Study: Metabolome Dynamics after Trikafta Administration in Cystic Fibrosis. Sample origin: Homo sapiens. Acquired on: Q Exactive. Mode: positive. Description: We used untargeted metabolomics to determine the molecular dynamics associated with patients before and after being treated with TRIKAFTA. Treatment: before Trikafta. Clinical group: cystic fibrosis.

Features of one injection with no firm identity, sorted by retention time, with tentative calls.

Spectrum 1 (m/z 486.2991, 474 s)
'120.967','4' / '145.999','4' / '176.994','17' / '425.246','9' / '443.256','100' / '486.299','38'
Probably LPE O-18:2, C23H46NO6P, as [M+Na]+. Estimated probability 0.90.

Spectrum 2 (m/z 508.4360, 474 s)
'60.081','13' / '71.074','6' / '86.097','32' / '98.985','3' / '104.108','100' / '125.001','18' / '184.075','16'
Fragments with one fitting formula: 104.108 C5H14NO+, 86.097 C5H12N+, 60.081 C3H10N+.

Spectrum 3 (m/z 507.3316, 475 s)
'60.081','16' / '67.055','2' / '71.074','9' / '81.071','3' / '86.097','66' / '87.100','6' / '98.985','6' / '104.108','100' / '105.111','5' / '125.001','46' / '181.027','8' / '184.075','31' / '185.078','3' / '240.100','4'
A weak lead: LPC 17:2, C25H48NO7P, [M+H]+. What was isolated is the M+1 isotope of that ion. Estimated probability 0.92.

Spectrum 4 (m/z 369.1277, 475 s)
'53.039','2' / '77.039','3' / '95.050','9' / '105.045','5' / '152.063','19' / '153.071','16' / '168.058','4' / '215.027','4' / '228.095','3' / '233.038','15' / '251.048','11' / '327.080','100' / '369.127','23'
Precursor loses C3H6 to 327.080. Tentatively diphenyl (4-propan-2-ylphenyl) phosphate, CC(C)c1ccc(OP(=O)(Oc2ccccc2)Oc2ccccc2)cc1 or a related isomer (C21H21O4P, [M+H]+). Likely class: Organic phosphoric acids and derivatives. Estimated probability 0.51.
Chance of each structure for C21H21O4P [M+H]+: 2-Isopropylphenyl diphenyl phosphate, CC(C)c1ccccc1OP(=O)(Oc1ccccc1)Oc1ccccc1: 30%; diphenyl (4-propan-2-ylphenyl) phosphate, CC(C)c1ccc(OP(=O)(Oc2ccccc2)Oc2ccccc2)cc1: 19%; diphenyl (3-propan-2-ylphenyl) phosphate, CC(C)c1cccc(OP(=O)(Oc2ccccc2)Oc2ccccc2)c1: 3%; something else: 48%

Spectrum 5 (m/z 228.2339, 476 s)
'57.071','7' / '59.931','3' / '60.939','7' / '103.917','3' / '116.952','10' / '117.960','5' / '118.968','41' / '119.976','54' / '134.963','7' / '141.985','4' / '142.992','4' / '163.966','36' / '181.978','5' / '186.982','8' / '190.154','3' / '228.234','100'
Likely inorganic or metal-containing ion. Estimated probability 0.80.

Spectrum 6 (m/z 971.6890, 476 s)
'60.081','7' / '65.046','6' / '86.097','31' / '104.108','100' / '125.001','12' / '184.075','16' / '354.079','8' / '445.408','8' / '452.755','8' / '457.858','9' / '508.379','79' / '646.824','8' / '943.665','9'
Fragments with one fitting formula: 104.108 C5H14NO+, 86.097 C5H12N+, 60.081 C3H10N+.

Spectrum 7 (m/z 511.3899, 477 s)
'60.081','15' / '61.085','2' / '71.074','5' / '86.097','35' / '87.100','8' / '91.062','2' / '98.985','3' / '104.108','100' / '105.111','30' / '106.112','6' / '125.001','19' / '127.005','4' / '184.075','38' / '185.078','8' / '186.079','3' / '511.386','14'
Fragments with one fitting formula: 104.108 C5H14NO+, 86.097 C5H12N+, 60.081 C3H10N+.

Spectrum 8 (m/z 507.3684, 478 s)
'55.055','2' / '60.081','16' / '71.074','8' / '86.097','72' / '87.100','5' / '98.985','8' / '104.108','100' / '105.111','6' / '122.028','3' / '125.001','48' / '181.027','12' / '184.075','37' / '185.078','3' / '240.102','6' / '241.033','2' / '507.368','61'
Probably LPC O-18:2, C26H52NO6P, as [M+H]+. What was isolated is the M+1 isotope of that ion. Estimated probability 0.88.

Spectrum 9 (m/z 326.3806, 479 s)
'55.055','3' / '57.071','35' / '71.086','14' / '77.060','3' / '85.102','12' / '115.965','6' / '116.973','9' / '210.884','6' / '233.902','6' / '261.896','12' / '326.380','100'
Tentative composition C22H48N+. Likely class: Organonitrogen compounds. Estimated probability 0.85.

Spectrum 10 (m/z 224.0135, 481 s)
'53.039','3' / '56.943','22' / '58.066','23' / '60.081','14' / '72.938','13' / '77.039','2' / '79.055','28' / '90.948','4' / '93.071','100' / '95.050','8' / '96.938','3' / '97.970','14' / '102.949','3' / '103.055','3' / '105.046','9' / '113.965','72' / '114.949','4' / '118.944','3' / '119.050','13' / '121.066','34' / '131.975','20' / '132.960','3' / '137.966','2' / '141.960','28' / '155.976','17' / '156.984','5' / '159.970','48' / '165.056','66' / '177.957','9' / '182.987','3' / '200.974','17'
Likely inorganic or metal-containing ion. This scan alone may not settle the call. Estimated probability 0.78.

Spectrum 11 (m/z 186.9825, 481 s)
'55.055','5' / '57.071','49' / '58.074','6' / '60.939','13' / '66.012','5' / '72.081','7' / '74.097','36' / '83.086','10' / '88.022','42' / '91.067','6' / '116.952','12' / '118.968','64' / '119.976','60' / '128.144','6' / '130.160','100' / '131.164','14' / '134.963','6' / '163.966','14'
No annotation.

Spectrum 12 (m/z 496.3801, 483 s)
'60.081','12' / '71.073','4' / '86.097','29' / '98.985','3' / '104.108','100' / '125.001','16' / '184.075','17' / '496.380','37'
A weak lead: LPC O-17:0, C25H54NO6P, [M+H]+. Estimated probability 0.67.

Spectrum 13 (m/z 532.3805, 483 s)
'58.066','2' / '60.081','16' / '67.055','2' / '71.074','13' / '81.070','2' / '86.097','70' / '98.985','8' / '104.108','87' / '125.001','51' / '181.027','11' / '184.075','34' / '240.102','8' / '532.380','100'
A weak lead: LPC O-20:3, C28H54NO6P, [M+H]+. Estimated probability 0.78.

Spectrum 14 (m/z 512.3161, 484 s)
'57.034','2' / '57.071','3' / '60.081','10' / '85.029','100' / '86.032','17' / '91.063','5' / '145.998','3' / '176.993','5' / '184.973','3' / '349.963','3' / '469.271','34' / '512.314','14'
Likely formula C25H48NO6P ([M+Na]+, ion C25H48NNaO6P+). This scan alone may not settle the call. Estimated probability 0.85.
Chance of each structure for C25H48NO6P [M+Na]+: CCCCCCCCC=CCCCCCCCCC#COCC(O)COP(=O)(O)OCCN: 42%; something else: 58%

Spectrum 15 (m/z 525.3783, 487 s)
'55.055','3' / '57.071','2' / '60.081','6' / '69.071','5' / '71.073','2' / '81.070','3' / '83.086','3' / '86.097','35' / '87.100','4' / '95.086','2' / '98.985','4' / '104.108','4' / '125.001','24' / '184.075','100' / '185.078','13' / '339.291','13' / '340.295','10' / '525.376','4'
The ion is C26H55NO7P+. Likely class: Glycerophospholipids. What was isolated is the M+1 isotope of that ion. Estimated probability 0.98.
